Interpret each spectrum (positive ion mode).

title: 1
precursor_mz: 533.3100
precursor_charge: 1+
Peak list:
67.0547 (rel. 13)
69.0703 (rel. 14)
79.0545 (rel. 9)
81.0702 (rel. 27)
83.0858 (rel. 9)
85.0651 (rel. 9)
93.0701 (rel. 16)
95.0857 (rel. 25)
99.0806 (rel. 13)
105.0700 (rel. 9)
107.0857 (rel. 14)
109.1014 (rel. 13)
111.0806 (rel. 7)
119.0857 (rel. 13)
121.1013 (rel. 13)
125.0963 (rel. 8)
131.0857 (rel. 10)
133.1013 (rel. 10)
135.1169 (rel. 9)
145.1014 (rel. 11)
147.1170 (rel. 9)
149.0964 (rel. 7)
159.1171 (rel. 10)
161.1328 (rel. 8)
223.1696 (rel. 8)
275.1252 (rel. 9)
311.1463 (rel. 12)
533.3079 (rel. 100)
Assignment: C28H46NaO8+; most likely C28H46O8 as [M+Na]+. No structure assigned. Another ion of the same compound would help confirm this. Eluted at 4.8 min.
Peaks:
  67.0547 C5H7+
  69.0703 C5H9+
  79.0545 C6H7+
  81.0702 C6H9+
  83.0858 C6H11+
  85.0651 C5H9O+
  93.0701 C7H9+
  95.0857 C7H11+
  99.0806 C6H11O+
  105.0700 C8H9+
  107.0857 C8H11+
  109.1014 C8H13+
  111.0806 C7H11O+
  119.0857 C9H11+
  125.0963 C8H13O+
  131.0857 C10H11+
  135.1169 C10H15+
  145.1014 C11H13+
  147.1170 C11H15+
  149.0964 C10H13O+
  159.1171 C12H15+
  161.1328 C12H17+
  223.1696 C14H23O2+
  275.1252 C14H20NaO4+
  311.1463 C14H24NaO6+
  533.3079 C28H46NaO8+ (precursor)

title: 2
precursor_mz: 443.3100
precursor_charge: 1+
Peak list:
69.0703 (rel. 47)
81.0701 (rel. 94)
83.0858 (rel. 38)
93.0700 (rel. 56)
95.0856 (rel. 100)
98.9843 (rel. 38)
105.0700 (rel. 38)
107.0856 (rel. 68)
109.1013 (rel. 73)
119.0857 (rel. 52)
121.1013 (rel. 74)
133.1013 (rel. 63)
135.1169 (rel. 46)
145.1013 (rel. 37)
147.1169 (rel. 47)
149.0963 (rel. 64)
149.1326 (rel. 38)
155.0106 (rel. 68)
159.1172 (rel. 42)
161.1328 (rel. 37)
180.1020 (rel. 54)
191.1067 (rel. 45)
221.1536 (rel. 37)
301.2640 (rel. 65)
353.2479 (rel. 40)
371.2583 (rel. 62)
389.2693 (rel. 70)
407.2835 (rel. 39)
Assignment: Ion formula probably C26H44NaO4+. Another ion of the same compound would help confirm this. Eluted at 4.9 min.
Peaks:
  69.0703 C5H9+
  81.0701 C6H9+
  83.0858 C6H11+
  93.0700 C7H9+
  95.0856 C7H11+
  105.0700 C8H9+
  107.0856 C8H11+
  109.1013 C8H13+
  119.0857 C9H11+
  135.1169 C10H15+
  145.1013 C11H13+
  147.1169 C11H15+
  149.0963 C10H13O+
  149.1326 C11H17+
  159.1172 C12H15+
  161.1328 C12H17+
  191.1067 C12H15O2+
  221.1536 C14H21O2+

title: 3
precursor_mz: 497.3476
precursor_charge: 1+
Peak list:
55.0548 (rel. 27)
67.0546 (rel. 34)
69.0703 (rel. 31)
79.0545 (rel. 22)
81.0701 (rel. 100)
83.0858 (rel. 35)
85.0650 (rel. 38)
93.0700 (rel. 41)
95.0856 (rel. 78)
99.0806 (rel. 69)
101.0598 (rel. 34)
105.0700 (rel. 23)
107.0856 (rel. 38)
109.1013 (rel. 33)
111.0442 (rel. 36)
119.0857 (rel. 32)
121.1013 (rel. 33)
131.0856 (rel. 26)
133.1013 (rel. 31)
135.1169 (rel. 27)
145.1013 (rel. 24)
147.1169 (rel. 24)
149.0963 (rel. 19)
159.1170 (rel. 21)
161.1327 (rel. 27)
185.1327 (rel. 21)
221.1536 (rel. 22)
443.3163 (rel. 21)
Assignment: Ion formula probably C28H49O7+. Another ion of the same compound would help confirm this. Eluted at 4.8 min.
Peaks:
  55.0548 C4H7+
  67.0546 C5H7+
  69.0703 C5H9+
  79.0545 C6H7+
  81.0701 C6H9+
  83.0858 C6H11+
  85.0650 C5H9O+
  93.0700 C7H9+
  95.0856 C7H11+
  99.0806 C6H11O+
  101.0598 C5H9O2+
  105.0700 C8H9+
  107.0856 C8H11+
  109.1013 C8H13+
  111.0442 C6H7O2+
  119.0857 C9H11+
  131.0856 C10H11+
  135.1169 C10H15+
  145.1013 C11H13+
  147.1169 C11H15+
  149.0963 C10H13O+
  159.1170 C12H15+
  161.1327 C12H17+
  185.1327 C14H17+
  221.1536 C14H21O2+
  443.3163 C28H43O4+ (3 H2O lost)

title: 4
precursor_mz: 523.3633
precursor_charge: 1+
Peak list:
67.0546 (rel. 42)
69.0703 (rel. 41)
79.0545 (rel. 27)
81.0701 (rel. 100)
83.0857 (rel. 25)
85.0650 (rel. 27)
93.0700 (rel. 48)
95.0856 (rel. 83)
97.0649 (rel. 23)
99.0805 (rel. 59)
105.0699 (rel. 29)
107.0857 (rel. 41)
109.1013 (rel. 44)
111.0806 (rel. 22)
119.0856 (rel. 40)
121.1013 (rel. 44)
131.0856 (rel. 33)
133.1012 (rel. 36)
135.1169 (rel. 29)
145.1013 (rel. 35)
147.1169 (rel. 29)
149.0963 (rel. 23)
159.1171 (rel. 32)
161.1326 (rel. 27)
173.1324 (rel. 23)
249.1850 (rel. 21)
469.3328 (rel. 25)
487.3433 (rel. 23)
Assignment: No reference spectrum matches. Ranked ion formulas (unconfirmed): C30H51O7+ (score 0.90, explains 100%). The first would be C30H50O7 as [M+H]+. If C30H51O7+: peaks explained: 487.3433 C30H47O5+, 469.3328 C30H45O4+, 249.1850 C16H25O2+, 173.1324 C13H17+, 161.1326 C12H17+, 159.1171 C12H15+, 149.0963 C10H13O+, 147.1169 C11H15+, 145.1013 C11H13+, 135.1169 C10H15+, 131.0856 C10H11+, 119.0856 C9H11+, 111.0806 C7H11O+, 109.1013 C8H13+, 107.0857 C8H11+, 105.0699 C8H9+, 99.0805 C6H11O+, 97.0649 C6H9O+, 95.0856 C7H11+, 93.0700 C7H9+, 85.0650 C5H9O+, 83.0857 C6H11+, 81.0701 C6H9+, 79.0545 C6H7+, 69.0703 C5H9+, 67.0546 C5H7+. Losses from the precursor: 2 H2O to 487.3433, 3 H2O to 469.3328. Eluted at 4.9 min.

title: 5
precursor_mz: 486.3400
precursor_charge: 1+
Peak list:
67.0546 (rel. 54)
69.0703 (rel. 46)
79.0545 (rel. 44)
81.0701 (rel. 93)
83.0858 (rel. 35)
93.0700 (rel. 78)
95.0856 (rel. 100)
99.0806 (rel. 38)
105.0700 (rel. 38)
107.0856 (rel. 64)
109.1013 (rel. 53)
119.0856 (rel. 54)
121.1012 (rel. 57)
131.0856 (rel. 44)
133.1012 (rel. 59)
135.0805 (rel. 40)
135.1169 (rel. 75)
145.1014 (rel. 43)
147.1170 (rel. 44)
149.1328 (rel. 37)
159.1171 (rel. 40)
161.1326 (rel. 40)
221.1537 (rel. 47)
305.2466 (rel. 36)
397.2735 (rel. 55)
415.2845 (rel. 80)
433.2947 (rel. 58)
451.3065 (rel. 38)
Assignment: Ion formula probably C26H48NO7+. Eluted at 4.9 min.
Peaks:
  67.0546 C5H7+
  69.0703 C5H9+
  79.0545 C6H7+
  81.0701 C6H9+
  83.0858 C6H11+
  93.0700 C7H9+
  95.0856 C7H11+
  99.0806 C6H11O+
  105.0700 C8H9+
  107.0856 C8H11+
  109.1013 C8H13+
  119.0856 C9H11+
  131.0856 C10H11+
  135.0805 C9H11O+
  135.1169 C10H15+
  145.1014 C11H13+
  147.1170 C11H15+
  149.1328 C11H17+
  159.1171 C12H15+
  161.1326 C12H17+
  221.1537 C14H21O2+
  305.2466 C20H33O2+
  397.2735 C26H37O3+ (H11NO4 lost)
  415.2845 C26H39O4+ (H9NO3 lost)
  433.2947 C26H41O5+ (2 H2O + NH3 lost)
  451.3065 C26H43O6+ (H2O + NH3 lost)

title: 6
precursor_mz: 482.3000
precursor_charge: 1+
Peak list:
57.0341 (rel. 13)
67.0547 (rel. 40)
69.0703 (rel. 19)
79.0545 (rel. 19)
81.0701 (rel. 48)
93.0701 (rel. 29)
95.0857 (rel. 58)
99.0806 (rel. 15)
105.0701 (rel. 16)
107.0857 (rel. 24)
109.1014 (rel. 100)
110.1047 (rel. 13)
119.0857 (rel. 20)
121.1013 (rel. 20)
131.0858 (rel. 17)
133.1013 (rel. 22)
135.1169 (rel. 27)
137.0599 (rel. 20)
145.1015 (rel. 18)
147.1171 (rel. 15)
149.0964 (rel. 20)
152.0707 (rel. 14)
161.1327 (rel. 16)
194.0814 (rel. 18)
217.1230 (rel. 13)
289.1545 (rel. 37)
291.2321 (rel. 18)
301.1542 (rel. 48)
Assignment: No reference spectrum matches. No confident formula. By mass alone: 161.1327 C12H17+, 147.1171 C11H15+, 145.1015 C11H13+, 135.1169 C10H15+, 131.0858 C10H11+, 119.0857 C9H11+, 109.1014 C8H13+, 107.0857 C8H11+, 105.0701 C8H9+, 95.0857 C7H11+, 93.0701 C7H9+, 81.0701 C6H9+, 79.0545 C6H7+, 69.0703 C5H9+, 67.0547 C5H7+, 57.0341 C3H5O+. Eluted at 4.8 min.

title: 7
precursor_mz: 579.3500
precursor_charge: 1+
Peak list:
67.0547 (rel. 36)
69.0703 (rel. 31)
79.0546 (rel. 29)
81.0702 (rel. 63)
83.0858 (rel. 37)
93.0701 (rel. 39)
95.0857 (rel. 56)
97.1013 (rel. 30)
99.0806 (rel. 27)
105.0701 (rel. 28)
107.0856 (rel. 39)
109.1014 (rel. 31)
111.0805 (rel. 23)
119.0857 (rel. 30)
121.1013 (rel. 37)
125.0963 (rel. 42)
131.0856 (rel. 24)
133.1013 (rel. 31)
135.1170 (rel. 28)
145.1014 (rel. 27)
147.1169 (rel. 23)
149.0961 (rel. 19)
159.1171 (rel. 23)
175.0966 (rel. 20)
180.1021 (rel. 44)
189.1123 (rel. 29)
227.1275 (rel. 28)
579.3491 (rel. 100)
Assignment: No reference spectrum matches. No confident formula. By mass alone: 159.1171 C12H15+, 147.1169 C11H15+, 145.1014 C11H13+, 135.1170 C10H15+, 131.0856 C10H11+, 119.0857 C9H11+, 109.1014 C8H13+, 107.0856 C8H11+, 105.0701 C8H9+, 97.1013 C7H13+, 95.0857 C7H11+, 93.0701 C7H9+, 83.0858 C6H11+, 81.0702 C6H9+, 79.0546 C6H7+, 69.0703 C5H9+, 67.0547 C5H7+. Eluted at 4.8 min.

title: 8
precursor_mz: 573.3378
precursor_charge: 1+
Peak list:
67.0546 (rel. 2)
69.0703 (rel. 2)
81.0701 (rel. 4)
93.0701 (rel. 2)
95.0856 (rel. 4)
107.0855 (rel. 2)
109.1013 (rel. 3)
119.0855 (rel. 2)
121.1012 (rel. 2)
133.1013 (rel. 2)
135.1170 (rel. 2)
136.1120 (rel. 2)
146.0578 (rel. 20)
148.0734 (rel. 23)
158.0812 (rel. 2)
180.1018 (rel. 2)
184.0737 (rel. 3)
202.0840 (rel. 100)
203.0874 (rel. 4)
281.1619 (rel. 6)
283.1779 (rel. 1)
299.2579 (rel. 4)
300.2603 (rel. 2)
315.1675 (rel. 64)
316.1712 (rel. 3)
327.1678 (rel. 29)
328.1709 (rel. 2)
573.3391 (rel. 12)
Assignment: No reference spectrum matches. Ranked ion formulas (unconfirmed): C28H49N2O10+ (score 0.11, explains 91%). Eluted at 4.9 min.

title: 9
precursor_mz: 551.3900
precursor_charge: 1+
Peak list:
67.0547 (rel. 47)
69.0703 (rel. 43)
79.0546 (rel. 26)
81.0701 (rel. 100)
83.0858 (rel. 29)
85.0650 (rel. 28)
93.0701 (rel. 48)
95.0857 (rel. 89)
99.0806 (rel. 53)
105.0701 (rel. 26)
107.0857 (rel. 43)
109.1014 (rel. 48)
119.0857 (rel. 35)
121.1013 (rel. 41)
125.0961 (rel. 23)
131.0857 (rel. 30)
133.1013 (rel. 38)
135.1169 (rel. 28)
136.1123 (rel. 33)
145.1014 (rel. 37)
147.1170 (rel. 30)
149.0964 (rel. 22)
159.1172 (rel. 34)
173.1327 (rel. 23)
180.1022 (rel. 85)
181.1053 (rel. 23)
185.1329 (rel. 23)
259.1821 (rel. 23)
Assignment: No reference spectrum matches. Ranked ion formulas (unconfirmed): C27H55N2O9+ (score 0.12, explains 100%). By mass alone: 173.1327 C13H17+, 159.1172 C12H15+, 147.1170 C11H15+, 145.1014 C11H13+, 136.1123 C9H14N+, 135.1169 C10H15+, 131.0857 C10H11+, 119.0857 C9H11+, 109.1014 C8H13+, 107.0857 C8H11+, 105.0701 C8H9+, 95.0857 C7H11+, 93.0701 C7H9+, 83.0858 C6H11+, 81.0701 C6H9+, 79.0546 C6H7+, 69.0703 C5H9+, 67.0547 C5H7+. Eluted at 4.8 min.

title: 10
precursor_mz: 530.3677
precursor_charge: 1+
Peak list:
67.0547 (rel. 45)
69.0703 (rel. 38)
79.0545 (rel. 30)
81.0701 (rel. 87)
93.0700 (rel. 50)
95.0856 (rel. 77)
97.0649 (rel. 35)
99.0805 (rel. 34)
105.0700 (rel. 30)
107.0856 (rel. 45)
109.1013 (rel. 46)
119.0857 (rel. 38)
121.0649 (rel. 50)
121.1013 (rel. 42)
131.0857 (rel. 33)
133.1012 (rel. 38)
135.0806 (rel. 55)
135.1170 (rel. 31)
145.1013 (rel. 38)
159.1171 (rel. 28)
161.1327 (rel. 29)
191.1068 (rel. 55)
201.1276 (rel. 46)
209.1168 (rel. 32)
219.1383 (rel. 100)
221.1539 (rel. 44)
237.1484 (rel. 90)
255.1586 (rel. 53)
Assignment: Ion formula probably C28H52NO8+. Another ion of the same compound would help confirm this. Eluted at 4.9 min.
Peaks:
  67.0547 C5H7+
  69.0703 C5H9+
  79.0545 C6H7+
  81.0701 C6H9+
  93.0700 C7H9+
  95.0856 C7H11+
  97.0649 C6H9O+
  99.0805 C6H11O+
  105.0700 C8H9+
  107.0856 C8H11+
  109.1013 C8H13+
  119.0857 C9H11+
  121.0649 C8H9O+
  131.0857 C10H11+
  135.0806 C9H11O+
  135.1170 C10H15+
  145.1013 C11H13+
  159.1171 C12H15+
  161.1327 C12H17+
  191.1068 C12H15O2+
  201.1276 C14H17O+
  209.1168 C12H17O3+
  219.1383 C14H19O2+
  221.1539 C14H21O2+
  237.1484 C14H21O3+
  255.1586 C14H23O4+

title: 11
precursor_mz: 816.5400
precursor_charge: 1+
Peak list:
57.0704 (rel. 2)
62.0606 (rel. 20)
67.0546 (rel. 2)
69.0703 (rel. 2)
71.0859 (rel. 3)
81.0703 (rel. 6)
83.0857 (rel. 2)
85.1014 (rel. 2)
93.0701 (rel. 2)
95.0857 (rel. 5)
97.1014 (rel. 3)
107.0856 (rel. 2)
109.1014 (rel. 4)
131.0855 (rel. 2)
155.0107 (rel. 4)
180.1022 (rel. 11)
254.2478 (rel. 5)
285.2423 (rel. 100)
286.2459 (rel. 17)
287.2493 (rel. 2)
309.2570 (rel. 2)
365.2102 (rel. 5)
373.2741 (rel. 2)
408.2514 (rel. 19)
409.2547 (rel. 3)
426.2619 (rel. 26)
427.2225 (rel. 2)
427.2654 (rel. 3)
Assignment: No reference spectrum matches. No confident formula. By mass alone: 95.0857 C7H11+, 81.0703 C6H9+, 62.0606 C2H8NO+. Eluted at 4.8 min.

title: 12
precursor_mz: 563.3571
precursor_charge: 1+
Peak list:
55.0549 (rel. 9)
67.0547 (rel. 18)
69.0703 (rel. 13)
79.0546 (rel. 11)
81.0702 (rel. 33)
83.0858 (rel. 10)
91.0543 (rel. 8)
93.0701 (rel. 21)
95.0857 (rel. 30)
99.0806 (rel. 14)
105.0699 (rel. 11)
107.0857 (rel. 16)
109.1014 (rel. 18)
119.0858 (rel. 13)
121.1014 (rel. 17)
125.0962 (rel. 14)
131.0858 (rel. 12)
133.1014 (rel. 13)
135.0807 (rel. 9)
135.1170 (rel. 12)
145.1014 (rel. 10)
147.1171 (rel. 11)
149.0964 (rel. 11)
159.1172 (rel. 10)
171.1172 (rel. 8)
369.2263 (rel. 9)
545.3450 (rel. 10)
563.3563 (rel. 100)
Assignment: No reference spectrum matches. Ranked ion formulas (unconfirmed): C32H51O8+ (score 0.80, explains 100%). If C32H51O8+: peaks explained: 545.3450 C32H49O7+, 369.2263 C20H33O6+, 171.1172 C13H15+, 159.1172 C12H15+, 149.0964 C10H13O+, 147.1171 C11H15+, 145.1014 C11H13+, 135.1170 C10H15+, 135.0807 C9H11O+, 131.0858 C10H11+, 125.0962 C8H13O+, 119.0858 C9H11+, 109.1014 C8H13+, 107.0857 C8H11+, 105.0699 C8H9+, 99.0806 C6H11O+, 95.0857 C7H11+, 93.0701 C7H9+, 91.0543 C7H7+, 83.0858 C6H11+, 81.0702 C6H9+, 79.0546 C6H7+, 69.0703 C5H9+, 67.0547 C5H7+, 55.0549 C4H7+. Losses from the precursor: H2O to 545.3450. Eluted at 4.9 min.

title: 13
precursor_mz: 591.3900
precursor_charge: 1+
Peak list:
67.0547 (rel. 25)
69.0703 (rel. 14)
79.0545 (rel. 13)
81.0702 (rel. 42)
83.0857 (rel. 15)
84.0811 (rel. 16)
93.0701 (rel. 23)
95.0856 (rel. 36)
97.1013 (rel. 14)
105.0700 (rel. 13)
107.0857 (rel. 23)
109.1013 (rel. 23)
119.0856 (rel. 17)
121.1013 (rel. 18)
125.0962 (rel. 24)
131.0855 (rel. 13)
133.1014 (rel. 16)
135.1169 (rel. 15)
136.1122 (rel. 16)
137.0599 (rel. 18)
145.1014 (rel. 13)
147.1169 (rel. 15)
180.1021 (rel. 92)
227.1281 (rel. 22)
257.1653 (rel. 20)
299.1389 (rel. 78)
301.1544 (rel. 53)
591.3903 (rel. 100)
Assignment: Ion formula probably C35H51N4O4+. This scan alone may not settle the call. Eluted at 4.8 min.
Structure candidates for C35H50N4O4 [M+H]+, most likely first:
  19% C=CCCc1cc(C)nc(OC)c1CNC(=O)c1cccc(N(CC)C2CCC(NC(=O)OC(C)(C)C)CC2)c1CC=C
  15% C=CCCc1cc(C)nc(OC)c1CNC(=O)c1cccc(N(CC)C2CCC(N(C(=O)O)C(C)(C)C)CC2)c1CC=C
  66% something else
Peaks:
  67.0547 C5H7+
  69.0703 C5H9+
  79.0545 C6H7+
  81.0702 C6H9+
  83.0857 C6H11+
  84.0811 C5H10N+
  93.0701 C7H9+
  95.0856 C7H11+
  97.1013 C7H13+
  105.0700 C8H9+
  107.0857 C8H11+
  109.1013 C8H13+
  119.0856 C9H11+
  125.0962 C8H13O+
  131.0855 C10H11+
  135.1169 C10H15+
  136.1122 C9H14N+
  137.0599 C8H9O2+
  145.1014 C11H13+
  147.1169 C11H15+
  180.1021 C10H14NO2+
  257.1653 C16H21N2O+
  299.1389 C17H19N2O3+
  301.1544 C17H21N2O3+
  591.3903 C35H51N4O4+ (precursor)

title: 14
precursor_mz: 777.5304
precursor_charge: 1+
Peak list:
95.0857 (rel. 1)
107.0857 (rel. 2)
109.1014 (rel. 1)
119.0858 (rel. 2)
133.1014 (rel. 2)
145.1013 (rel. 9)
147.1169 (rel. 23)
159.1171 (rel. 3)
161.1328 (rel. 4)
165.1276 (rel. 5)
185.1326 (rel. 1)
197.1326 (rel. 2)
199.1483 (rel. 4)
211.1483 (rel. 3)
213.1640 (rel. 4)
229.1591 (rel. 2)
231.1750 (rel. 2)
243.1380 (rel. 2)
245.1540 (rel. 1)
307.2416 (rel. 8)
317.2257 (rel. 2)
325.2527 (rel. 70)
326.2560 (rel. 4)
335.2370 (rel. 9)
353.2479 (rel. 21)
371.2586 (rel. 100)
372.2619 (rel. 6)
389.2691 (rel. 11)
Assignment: Ion formula probably C48H73O8+. Eluted at 4.8 min.
Peaks:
  145.1013 C11H13+
  147.1169 C11H15+
  165.1276 C11H17O+
  307.2416 C23H31+
  325.2527 C23H33O+
  335.2370 C24H31O+
  353.2479 C24H33O2+
  371.2586 C24H35O3+
  389.2691 C24H37O4+

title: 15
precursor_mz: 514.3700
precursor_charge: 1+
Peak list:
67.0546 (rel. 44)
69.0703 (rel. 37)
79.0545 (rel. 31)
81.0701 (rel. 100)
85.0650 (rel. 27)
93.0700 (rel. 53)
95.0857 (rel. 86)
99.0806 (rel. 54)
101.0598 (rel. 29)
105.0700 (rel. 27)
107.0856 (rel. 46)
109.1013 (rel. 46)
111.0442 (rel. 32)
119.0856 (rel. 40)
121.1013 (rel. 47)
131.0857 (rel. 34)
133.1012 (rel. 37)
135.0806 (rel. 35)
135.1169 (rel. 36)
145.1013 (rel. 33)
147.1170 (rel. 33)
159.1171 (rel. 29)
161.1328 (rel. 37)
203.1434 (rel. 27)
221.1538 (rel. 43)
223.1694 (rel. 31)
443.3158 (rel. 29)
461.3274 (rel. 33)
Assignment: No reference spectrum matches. Ranked ion formulas (unconfirmed): C35H48NO2+ (score 0.19, explains 100%). By mass alone: 161.1328 C12H17+, 159.1171 C12H15+, 147.1170 C11H15+, 145.1013 C11H13+, 135.1169 C10H15+, 131.0857 C10H11+, 119.0856 C9H11+, 109.1013 C8H13+, 107.0856 C8H11+, 105.0700 C8H9+, 95.0857 C7H11+, 93.0700 C7H9+, 81.0701 C6H9+, 79.0545 C6H7+, 69.0703 C5H9+, 67.0546 C5H7+. Eluted at 4.9 min.

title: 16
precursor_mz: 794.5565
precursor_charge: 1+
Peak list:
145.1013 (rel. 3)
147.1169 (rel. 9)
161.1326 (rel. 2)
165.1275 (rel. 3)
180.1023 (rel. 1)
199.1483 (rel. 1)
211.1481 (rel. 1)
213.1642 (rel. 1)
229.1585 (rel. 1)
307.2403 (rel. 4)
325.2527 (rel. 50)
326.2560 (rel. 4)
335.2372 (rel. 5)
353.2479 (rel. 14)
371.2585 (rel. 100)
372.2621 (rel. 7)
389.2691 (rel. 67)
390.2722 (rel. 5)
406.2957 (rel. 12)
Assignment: C48H76NO8+; most likely C24H36O4 as [2M+NH4]+. No structure assigned. Likely class: Steroids and steroid derivatives. Another ion of the same compound would help confirm this. Eluted at 4.8 min.
Peaks:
  147.1169 C11H15+
  325.2527 C23H33O+
  335.2372 C24H31O+
  353.2479 C24H33O2+
  371.2585 C24H35O3+
  389.2691 C24H37O4+
  406.2957 C24H40NO4+

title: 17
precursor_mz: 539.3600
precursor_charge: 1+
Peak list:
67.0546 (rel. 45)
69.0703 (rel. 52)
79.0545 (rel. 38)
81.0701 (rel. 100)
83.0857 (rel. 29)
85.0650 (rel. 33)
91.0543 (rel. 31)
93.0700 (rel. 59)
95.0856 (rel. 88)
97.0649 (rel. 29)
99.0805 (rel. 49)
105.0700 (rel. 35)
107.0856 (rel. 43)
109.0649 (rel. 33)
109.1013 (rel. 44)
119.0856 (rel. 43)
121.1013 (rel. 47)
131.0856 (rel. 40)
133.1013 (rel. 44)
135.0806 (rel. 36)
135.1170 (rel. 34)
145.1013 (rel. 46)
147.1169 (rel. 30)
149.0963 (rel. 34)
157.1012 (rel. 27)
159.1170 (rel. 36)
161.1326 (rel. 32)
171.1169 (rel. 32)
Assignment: Ion formula probably C30H51O8+. Another ion of the same compound would help confirm this. Eluted at 4.9 min.
Peaks:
  67.0546 C5H7+
  69.0703 C5H9+
  79.0545 C6H7+
  81.0701 C6H9+
  83.0857 C6H11+
  85.0650 C5H9O+
  91.0543 C7H7+
  93.0700 C7H9+
  95.0856 C7H11+
  97.0649 C6H9O+
  99.0805 C6H11O+
  105.0700 C8H9+
  107.0856 C8H11+
  109.0649 C7H9O+
  109.1013 C8H13+
  119.0856 C9H11+
  131.0856 C10H11+
  135.0806 C9H11O+
  135.1170 C10H15+
  145.1013 C11H13+
  147.1169 C11H15+
  149.0963 C10H13O+
  157.1012 C12H13+
  159.1170 C12H15+
  161.1326 C12H17+
  171.1169 C13H15+

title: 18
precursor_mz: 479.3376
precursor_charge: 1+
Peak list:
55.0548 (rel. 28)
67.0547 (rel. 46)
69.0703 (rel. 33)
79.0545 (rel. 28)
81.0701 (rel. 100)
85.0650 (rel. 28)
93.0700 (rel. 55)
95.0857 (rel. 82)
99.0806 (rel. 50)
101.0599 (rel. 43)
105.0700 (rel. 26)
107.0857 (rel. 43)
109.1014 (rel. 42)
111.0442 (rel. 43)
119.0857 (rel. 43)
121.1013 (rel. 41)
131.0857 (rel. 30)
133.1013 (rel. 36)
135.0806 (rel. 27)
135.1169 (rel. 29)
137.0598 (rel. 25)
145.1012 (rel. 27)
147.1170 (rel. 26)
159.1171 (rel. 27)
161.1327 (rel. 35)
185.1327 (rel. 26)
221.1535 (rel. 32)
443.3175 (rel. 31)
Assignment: C28H47O6+; most likely C28H46O6 as [M+H]+. No structure assigned. Eluted at 4.8 min.
Peaks:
  55.0548 C4H7+
  67.0547 C5H7+
  69.0703 C5H9+
  79.0545 C6H7+
  81.0701 C6H9+
  85.0650 C5H9O+
  93.0700 C7H9+
  95.0857 C7H11+
  99.0806 C6H11O+
  101.0599 C5H9O2+
  105.0700 C8H9+
  107.0857 C8H11+
  109.1014 C8H13+
  111.0442 C6H7O2+
  119.0857 C9H11+
  131.0857 C10H11+
  135.0806 C9H11O+
  135.1169 C10H15+
  137.0598 C8H9O2+
  145.1012 C11H13+
  147.1170 C11H15+
  159.1171 C12H15+
  161.1327 C12H17+
  185.1327 C14H17+
  221.1535 C14H21O2+
  443.3175 C28H43O4+ (2 H2O lost)

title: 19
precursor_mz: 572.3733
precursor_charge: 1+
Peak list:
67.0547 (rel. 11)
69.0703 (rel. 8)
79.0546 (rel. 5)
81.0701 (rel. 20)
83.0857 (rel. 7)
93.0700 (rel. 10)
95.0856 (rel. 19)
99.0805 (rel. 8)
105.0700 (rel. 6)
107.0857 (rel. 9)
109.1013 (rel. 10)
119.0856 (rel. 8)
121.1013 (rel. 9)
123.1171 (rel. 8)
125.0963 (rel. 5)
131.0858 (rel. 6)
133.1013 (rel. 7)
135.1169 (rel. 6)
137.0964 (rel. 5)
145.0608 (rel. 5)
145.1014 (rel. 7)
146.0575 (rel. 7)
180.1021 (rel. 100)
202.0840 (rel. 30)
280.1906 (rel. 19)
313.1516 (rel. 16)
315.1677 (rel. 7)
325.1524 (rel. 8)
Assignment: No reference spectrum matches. Ranked ion formulas (unconfirmed): C30H55NO7P+ (score 0.19, explains 100%). By mass alone: 145.1014 C11H13+, 145.0608 C5H9N2O3+, 135.1169 C10H15+, 131.0858 C10H11+, 123.1171 C9H15+, 119.0856 C9H11+, 109.1013 C8H13+, 107.0857 C8H11+, 105.0700 C8H9+, 95.0856 C7H11+, 93.0700 C7H9+, 83.0857 C6H11+, 81.0701 C6H9+, 79.0546 C6H7+, 69.0703 C5H9+, 67.0547 C5H7+. Eluted at 4.8 min.

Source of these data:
Instrument: Q Exactive
Study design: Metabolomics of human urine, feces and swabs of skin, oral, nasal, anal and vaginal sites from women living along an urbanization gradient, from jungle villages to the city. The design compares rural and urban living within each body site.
Run type: blank
Method: C18 positive ESI, Q Exactive
Title: Amerindians UrbanizationGradient
Tags: feces, urine, skin, urban
